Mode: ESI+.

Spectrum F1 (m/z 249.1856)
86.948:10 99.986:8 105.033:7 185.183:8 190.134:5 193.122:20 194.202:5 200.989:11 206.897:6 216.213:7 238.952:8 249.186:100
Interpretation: Composition C16H25O2+; not identified further. A better scan would help confirm this. Retention time: 347 s.

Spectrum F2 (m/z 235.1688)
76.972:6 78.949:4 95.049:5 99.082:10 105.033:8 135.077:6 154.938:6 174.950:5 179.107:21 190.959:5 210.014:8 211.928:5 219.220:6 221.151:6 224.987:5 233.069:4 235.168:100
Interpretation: Likely formula C15H22O2 ([M+H]+, ion C15H23O2+). Retention time: 346 s.

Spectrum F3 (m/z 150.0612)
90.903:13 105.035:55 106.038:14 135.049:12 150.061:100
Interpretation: Tentative composition C7H10NaO2+. The selected precursor is its M+1 isotope peak. Retention time: 348 s.

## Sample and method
Acquired on: maXis
Run type: pooled QC
Title: Danone fermentation study
Keywords: fecal, fermentation, fermented foods
Repository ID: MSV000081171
